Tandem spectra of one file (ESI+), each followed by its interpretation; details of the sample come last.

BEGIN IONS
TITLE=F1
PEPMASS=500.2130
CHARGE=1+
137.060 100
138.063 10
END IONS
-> [M+NH4]+ of C23H30O11; a weak lead is COc1cc(C(CO)C(O)c2ccc(OC3OC(CO)C(O)C(O)C3O)c(OC)c2)ccc1O or something close to it. (p = 0.51). Retention time: 1.7 min.
Structure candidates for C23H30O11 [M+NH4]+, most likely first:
- Hovetrichoside A, COc1cc(C(CO)C(OC2OC(CO)C(O)C(O)C2O)c2ccc(O)c(OC)c2)ccc1O, p=12%
- COc1cc(C(CO)C(O)c2ccc(OC3OC(CO)C(O)C(O)C3O)c(OC)c2)ccc1O, p=11%
- none of these, p=77%

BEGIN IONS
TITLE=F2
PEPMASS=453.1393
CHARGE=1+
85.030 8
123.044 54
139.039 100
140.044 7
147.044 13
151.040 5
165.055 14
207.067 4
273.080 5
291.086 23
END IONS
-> Losses from the precursor: C6H10O5 to 291.086. Main product ions: 139.039 C7H7O3+, 123.044 C7H7O2+. [M+H]+ of C21H24O11; a weak lead is Catechin 7-O-glucopyranoside, OCC1OC(Oc2cc(O)c3c(c2)OC(c2ccc(O)c(O)c2)C(O)C3)C(O)C(O)C1O or something close to it. (p = 0.50). Retention time: 1.5 min.
Structure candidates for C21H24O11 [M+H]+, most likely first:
- Catechin 7-O-glucopyranoside, OCC1OC(Oc2cc(O)c3c(c2)OC(c2ccc(O)c(O)c2)C(O)C3)C(O)C(O)C1O, p=50%
- Catechin-5-O-glucoside, OCC1OC(Oc2cc(O)cc3c2CC(O)C(c2ccc(O)c(O)c2)O3)C(O)C(O)C1O, p=17%
- Catechin 4'-O-glucopyranoside, OCC1OC(Oc2ccc(C3Oc4cc(O)cc(O)c4CC3O)cc2O)C(O)C(O)C1O, p=7%
- Catechin 3'-glucoside, OCC1OC(Oc2cc(C3Oc4cc(O)cc(O)c4CC3O)ccc2O)C(O)C(O)C1O, p=5%
- none of these, p=21%

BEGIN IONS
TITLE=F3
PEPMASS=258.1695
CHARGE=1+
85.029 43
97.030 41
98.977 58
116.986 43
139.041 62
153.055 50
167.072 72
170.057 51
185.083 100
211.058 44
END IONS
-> Ion formula probably C13H24NO4+. Some main peaks are unassigned, so the spectrum may be mixed. Retention time: 1.7 min.

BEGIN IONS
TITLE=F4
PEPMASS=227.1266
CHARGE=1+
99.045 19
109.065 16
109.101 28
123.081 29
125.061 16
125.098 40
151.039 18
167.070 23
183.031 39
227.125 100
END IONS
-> Low-mass fragments fit 109.101 C8H13+, 109.065 C7H9O+, 99.045 C5H7O2+. Formula: undetermined. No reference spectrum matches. Retention time: 1.7 min.

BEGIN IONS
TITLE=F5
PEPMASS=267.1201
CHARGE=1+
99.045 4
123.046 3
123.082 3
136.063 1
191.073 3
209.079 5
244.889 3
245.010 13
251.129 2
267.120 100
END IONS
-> Ion formula probably C12H20NaO5+. This scan alone may not settle the call. Retention time: 1.4 min.

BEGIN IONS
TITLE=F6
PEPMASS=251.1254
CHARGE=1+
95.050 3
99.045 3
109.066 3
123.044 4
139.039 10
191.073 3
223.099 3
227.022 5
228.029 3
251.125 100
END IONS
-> Main product ions: 139.039 C7H7O3+, 123.044 C7H7O2+. Ion C12H20NaO4+, likely [M+Na]+ of C12H20O4; structure open. Retention time: 1.7 min.

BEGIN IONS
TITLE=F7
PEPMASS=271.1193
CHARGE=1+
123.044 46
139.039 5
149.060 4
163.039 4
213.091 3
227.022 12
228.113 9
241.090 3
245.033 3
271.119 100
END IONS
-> Losses from the precursor: HNCO to 228.113. Low-mass fragments fit 139.039 C7H7O3+, 123.044 C7H7O2+. Tentative formulas, best first: C14H15N4O2+ (40% of fragment height). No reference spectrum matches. Retention time: 1.7 min.

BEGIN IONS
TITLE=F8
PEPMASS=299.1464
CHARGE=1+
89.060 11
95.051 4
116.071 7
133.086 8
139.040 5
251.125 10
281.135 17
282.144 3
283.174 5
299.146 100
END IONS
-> Losses from the precursor: H2O to 281.135. Low-mass fragments fit 133.086 C6H13O3+, 116.071 C5H10NO2+, 89.060 C4H9O2+. Possible markers: 133.086 (polyethylene glycol unit), 89.060 (polyethylene glycol unit). Formula: undetermined. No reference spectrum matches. Retention time: 1.7 min.

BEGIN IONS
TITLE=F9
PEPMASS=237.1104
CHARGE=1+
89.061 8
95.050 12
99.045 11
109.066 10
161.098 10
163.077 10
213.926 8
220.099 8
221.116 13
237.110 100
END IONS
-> Ion formula probably C11H18NaO4+. This spectrum alone may not be enough to confirm it. Retention time: 1.6 min.

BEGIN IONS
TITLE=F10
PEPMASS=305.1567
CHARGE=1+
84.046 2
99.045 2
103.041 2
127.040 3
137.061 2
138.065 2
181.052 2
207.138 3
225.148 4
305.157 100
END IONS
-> Composition C12H26NaO7+; not identified further. Another ion of the same compound would help confirm this. Retention time: 1.6 min.

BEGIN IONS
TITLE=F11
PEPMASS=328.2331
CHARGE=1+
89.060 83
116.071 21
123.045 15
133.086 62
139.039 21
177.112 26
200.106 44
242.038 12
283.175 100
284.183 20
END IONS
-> Losses from the precursor: C2H7N to 283.175. Ion formula probably C14H34NO7+. This scan alone may not settle the call. (p = 0.88). Retention time: 1.6 min.

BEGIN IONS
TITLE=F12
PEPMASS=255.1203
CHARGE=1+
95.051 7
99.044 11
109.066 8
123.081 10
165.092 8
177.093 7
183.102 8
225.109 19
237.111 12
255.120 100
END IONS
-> Losses from the precursor: H2O to 237.111, CH2O to 225.109. Ion formula probably C11H20NaO5+. This spectrum alone may not be enough to confirm it. Retention time: 1.7 min.

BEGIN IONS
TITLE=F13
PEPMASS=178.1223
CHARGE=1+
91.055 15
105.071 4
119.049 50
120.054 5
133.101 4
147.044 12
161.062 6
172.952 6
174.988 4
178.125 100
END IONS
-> Losses from the precursor: C3H9N to 119.049. Low-mass fragments fit 133.101 C10H13+, 91.055 C7H7+. Possible markers: 91.055 (benzyl or tropylium). Formula: undetermined. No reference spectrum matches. Retention time: 1.4 min.

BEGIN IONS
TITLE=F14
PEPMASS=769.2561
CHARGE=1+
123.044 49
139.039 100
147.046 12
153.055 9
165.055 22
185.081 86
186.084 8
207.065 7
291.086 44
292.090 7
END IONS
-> Ion formula probably C35H45O19+. (p = 0.67). Retention time: 1.7 min.

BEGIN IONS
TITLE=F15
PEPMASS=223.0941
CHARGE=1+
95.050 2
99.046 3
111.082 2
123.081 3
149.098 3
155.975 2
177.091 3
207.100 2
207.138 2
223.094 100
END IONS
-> Composition C10H16NaO4+; not identified further. This scan alone may not settle the call. Retention time: 1.6 min.

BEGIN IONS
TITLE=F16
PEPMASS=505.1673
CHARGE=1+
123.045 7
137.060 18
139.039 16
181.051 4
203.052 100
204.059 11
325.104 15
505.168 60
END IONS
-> Losses from the precursor: C6H12O6 to 325.104. [M+Na]+ of C23H30O11; a weak lead is Hovetrichoside A, COc1cc(C(CO)C(OC2OC(CO)C(O)C(O)C2O)c2ccc(O)c(OC)c2)ccc1O or something close to it. Class: Stilbenes. (p = 0.62). Retention time: 1.7 min.
Structure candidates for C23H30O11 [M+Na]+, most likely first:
- Hovetrichoside A, COc1cc(C(CO)C(OC2OC(CO)C(O)C(O)C2O)c2ccc(O)c(OC)c2)ccc1O, p=62%
- none of these, p=38%

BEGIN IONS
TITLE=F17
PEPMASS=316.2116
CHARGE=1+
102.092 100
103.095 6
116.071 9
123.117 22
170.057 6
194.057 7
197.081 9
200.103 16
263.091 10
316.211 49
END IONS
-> Ion C16H30NO5+, likely [M+H]+ of C16H29NO5; structure open. (p = 0.84). Retention time: 1.8 min.
Structure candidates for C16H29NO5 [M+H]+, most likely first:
- COC(=O)CCC(=O)OCCN1C(C)(C)CC(O)CC1(C)C, p=13%
- none of these, p=87%

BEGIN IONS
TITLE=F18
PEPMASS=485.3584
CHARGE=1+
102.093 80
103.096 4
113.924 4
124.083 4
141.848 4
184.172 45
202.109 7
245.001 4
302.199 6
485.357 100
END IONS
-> Composition C26H49N2O6+; not identified further. This scan alone may not settle the call. Retention time: 1.2 min.

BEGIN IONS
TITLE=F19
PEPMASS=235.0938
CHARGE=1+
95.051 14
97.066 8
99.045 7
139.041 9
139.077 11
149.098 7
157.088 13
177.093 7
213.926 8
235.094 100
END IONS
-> Composition C11H16NaO4+; not identified further. Another ion of the same compound would help confirm this. Retention time: 1.7 min.

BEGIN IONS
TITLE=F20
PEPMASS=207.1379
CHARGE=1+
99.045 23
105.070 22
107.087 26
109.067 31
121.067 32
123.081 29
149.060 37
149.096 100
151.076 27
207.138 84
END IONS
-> Losses from the precursor: C4H8 to 151.076. Composition C13H19O2+; not identified further. This scan alone may not settle the call. Retention time: 1.5 min.

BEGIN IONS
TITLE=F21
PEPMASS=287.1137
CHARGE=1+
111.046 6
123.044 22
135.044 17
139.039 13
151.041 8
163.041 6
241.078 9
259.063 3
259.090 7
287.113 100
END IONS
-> Main product ions: 139.039 C7H7O3+, 135.044 C8H7O2+, 123.044 C7H7O2+. Ion formula probably C13H19O7+. (p = 0.77). Retention time: 1.4 min.

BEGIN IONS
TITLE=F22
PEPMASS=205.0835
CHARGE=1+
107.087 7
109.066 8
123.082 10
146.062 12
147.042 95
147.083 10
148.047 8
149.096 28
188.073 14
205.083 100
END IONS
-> Ion C10H14NaO3+, likely [M+Na]+ of C10H14O3; structure open. Another ion of the same compound would help confirm this. (p = 0.84). Retention time: 1.4 min.

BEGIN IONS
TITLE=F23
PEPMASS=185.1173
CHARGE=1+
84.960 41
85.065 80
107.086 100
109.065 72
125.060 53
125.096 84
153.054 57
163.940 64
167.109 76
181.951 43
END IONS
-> Ion C10H17O3+, likely [M+H]+ of C10H16O3; structure open. Retention time: 1.3 min.

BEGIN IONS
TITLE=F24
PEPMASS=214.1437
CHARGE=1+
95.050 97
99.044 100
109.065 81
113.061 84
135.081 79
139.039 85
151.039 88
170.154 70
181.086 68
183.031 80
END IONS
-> Losses from the precursor: CO2 to 170.154. Main product ions: 99.044 C5H7O2+, 95.050 C6H7O+. Composition C11H20NO3+; not identified further. Retention time: 1.6 min.

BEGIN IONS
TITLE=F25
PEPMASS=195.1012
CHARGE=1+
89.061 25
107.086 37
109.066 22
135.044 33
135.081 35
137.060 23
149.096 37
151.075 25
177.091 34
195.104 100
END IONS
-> Losses from the precursor: H2O to 177.091, CH2O2 to 149.096. Tentative formulas, best first: C11H15O3+ (69% of fragment height). If C11H15O3+: peaks explained: 177.091 C11H13O2+, 151.075 C9H11O2+, 149.096 C10H13O+, 137.060 C8H9O2+, 135.044 C8H7O2+, 107.086 C8H11+. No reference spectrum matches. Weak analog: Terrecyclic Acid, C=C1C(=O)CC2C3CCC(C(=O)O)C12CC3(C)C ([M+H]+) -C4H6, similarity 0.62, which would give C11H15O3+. Retention time: 1.4 min.

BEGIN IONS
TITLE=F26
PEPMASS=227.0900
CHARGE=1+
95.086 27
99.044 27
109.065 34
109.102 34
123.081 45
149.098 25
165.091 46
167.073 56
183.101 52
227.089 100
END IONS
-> Losses from the precursor: CO2 to 183.101. Ion formula probably C9H16NaO5+. Another ion of the same compound would help confirm this. Retention time: 1.5 min.

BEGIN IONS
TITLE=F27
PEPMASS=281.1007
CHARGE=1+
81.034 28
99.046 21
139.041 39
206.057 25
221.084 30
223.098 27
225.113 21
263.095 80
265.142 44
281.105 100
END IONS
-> Composition C14H17O6+; not identified further. This scan alone may not settle the call. Retention time: 1.7 min.

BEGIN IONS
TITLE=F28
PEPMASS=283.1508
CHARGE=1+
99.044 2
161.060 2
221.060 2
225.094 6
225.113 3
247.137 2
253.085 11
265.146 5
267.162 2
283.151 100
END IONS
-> Low-mass fragments fit 99.044 C5H7O2+. Formula: undetermined. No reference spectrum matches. Retention time: 1.7 min.

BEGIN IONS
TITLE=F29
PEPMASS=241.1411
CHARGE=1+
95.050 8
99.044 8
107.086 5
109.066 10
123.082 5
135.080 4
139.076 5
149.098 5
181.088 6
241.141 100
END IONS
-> Ion formula probably C11H22NaO4+. This scan alone may not settle the call. Retention time: 1.7 min.

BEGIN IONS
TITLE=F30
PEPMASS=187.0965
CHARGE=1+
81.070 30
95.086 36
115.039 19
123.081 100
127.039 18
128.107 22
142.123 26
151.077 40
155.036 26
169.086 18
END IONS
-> Losses from the precursor: H2O to 169.086. Ion C9H15O4+, likely [M+H]+ of C9H14O4; structure open. (p = 0.90). Retention time: 1.6 min.

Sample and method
Sample origin: Homo sapiens
MS platform: Q Exactive
Preparation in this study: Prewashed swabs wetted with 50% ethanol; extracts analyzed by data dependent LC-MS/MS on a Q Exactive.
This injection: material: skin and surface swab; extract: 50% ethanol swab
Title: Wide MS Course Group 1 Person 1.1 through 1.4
